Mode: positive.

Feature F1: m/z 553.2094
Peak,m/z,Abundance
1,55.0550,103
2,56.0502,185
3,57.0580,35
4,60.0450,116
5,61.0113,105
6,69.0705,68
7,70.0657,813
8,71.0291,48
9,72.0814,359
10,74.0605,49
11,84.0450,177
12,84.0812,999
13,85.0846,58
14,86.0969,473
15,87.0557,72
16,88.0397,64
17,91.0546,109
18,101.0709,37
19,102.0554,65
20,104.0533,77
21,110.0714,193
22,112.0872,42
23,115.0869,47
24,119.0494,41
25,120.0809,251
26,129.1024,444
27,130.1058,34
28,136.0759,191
Low-mass fragments fit 120.0809 C8H10N+, 110.0714 C5H8N3+, 102.0554 C4H8NO2+, 91.0546 C7H7+, 88.0397 C3H6NO2+, 87.0557 C3H7N2O+, 86.0969 C5H12N+, 84.0812 C5H10N+, 84.0450 C4H6NO+, 72.0814 C4H10N+, 70.0657 C4H8N+, 69.0705 C5H9+, 60.0450 C2H6NO+, 56.0502 C3H6N+, 55.0550 C4H7+. Often a marker: 120.0809 (phenylalanine immonium), 110.0714 (histidine immonium), 86.0969 (leucine or isoleucine immonium); isomers are possible. Observed at 6.0 min.

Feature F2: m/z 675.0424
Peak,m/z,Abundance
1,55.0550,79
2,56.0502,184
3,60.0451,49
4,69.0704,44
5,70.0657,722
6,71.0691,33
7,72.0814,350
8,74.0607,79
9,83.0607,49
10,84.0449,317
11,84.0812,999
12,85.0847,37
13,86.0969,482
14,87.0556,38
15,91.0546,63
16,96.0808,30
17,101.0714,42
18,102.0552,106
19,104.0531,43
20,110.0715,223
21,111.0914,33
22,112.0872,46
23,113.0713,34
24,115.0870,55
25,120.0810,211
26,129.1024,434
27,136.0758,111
Low-mass fragments fit 120.0810 C8H10N+, 115.0870 C5H11N2O+, 102.0552 C4H8NO2+, 91.0546 C7H7+, 86.0969 C5H12N+, 84.0812 C5H10N+, 84.0449 C4H6NO+, 74.0607 C3H8NO+, 72.0814 C4H10N+, 70.0657 C4H8N+, 56.0502 C3H6N+, 55.0550 C4H7+. Often a marker: 120.0810 (phenylalanine immonium), 86.0969 (leucine or isoleucine immonium), 84.0812 (lysine or pipecolate immonium); isomers are possible. Observed at 6.1 min.

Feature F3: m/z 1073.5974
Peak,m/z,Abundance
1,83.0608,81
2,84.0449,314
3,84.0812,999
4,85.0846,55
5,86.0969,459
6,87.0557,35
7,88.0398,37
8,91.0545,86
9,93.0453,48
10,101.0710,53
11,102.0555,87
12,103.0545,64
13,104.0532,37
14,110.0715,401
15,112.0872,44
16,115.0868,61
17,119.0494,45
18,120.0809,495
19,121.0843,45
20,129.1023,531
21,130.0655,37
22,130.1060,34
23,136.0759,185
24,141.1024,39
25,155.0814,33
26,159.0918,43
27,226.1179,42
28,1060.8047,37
Tentatively the lipid LPS 18:0 (C24H48NO9P, [2M+Na]+). Another ion of the same compound would help confirm this. Observed at 6.1 min.
Peaks:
- m/z 83.0608 C4H7N2+
- m/z 84.0449 C4H6NO+
- m/z 84.0812 C5H10N+
- m/z 86.0969 C5H12N+
- m/z 91.0545 C7H7+
- m/z 93.0453 C5H5N2+
- m/z 101.0710 C4H9N2O+
- m/z 102.0555 C4H8NO2+
- m/z 103.0545 C8H7+
- m/z 115.0868 C5H11N2O+
- m/z 119.0494 C8H7O+
- m/z 120.0809 C8H10N+
- m/z 129.1023 C6H13N2O+
- m/z 136.0759 C8H10NO+

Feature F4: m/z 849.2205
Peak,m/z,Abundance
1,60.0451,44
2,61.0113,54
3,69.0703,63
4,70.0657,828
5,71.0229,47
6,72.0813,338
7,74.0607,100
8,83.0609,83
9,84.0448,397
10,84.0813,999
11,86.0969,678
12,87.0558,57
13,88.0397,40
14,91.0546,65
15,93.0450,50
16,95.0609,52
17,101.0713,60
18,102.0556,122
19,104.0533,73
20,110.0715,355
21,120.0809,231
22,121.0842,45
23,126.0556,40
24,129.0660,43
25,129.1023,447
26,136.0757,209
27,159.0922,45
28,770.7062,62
Low-mass fragments fit 120.0809 C8H10N+, 102.0556 C4H8NO2+, 101.0713 C4H9N2O+, 95.0609 C5H7N2+, 93.0450 C5H5N2+, 91.0546 C7H7+, 87.0558 C3H7N2O+, 86.0969 C5H12N+, 84.0813 C5H10N+, 84.0448 C4H6NO+, 83.0609 C4H7N2+, 74.0607 C3H8NO+, 72.0813 C4H10N+, 70.0657 C4H8N+, 69.0703 C5H9+. Often a marker: 120.0809 (phenylalanine immonium), 86.0969 (leucine or isoleucine immonium), 84.0813 (lysine or pipecolate immonium); isomers are possible. Observed at 6.1 min.

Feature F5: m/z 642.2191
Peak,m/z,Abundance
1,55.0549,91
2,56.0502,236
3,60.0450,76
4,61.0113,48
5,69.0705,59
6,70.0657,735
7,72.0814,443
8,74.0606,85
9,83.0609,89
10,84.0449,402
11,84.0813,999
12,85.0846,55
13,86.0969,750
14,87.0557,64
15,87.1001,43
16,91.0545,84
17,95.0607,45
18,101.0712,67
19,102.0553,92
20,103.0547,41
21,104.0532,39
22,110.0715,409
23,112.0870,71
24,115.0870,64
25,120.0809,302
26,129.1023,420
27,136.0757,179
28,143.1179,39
Low-mass fragments fit 120.0809 C8H10N+, 115.0870 C5H11N2O+, 112.0870 C5H10N3+, 110.0715 C5H8N3+, 102.0553 C4H8NO2+, 101.0712 C4H9N2O+, 91.0545 C7H7+, 87.0557 C3H7N2O+, 86.0969 C5H12N+, 84.0813 C5H10N+, 84.0449 C4H6NO+, 83.0609 C4H7N2+, 74.0606 C3H8NO+, 72.0814 C4H10N+, 70.0657 C4H8N+, 69.0705 C5H9+, 60.0450 C2H6NO+, 56.0502 C3H6N+, 55.0549 C4H7+. Often a marker: 120.0809 (phenylalanine immonium), 110.0715 (histidine immonium), 86.0969 (leucine or isoleucine immonium); isomers are possible. Observed at 6.0 min.

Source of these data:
Organism or sample type: Golden Syrian hamster
Instrument: Q Exactive Plus
Study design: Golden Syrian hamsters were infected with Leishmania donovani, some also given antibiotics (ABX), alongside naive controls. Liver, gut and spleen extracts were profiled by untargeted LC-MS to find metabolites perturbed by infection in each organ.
Sample: health: infected with Leishmania donovani; material: gut; treatment: antibiotics; method: C8 column, positive mode, Q Exactive Plus
Data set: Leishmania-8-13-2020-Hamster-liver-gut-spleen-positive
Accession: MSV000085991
